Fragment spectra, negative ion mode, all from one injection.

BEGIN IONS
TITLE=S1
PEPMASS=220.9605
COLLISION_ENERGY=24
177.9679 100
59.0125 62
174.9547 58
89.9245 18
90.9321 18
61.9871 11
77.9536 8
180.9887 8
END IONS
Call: Reads as inorganic or metal-containing ion. (p = 0.80). Eluted at 6.5 min.

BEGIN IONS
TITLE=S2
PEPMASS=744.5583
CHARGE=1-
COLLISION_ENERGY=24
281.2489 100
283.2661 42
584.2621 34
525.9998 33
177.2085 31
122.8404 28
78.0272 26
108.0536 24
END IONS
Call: Likely formula C41H80NO8P ([M-H]-, ion C41H79NO8P-). Some main peaks are unassigned, so the spectrum may be mixed. Eluted at 6.7 min.

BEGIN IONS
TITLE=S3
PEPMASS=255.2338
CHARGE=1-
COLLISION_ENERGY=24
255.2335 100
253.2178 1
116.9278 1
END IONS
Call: Likely formula C16H32O2 ([M-H]-, ion C16H31O2-). Eluted at 6.8 min.

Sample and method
Species: Homo sapiens
Instrument: Thermo Q Exactive Orbitrap
Material: cultured cells
Strain: mobilized peripheral blood CD34+ cells
Sample: chromatography: Reversed phase; ACQUITY UPLC HSS T3 (150 x 2.1mm,1.8um); group: mPB-CD34+
Title: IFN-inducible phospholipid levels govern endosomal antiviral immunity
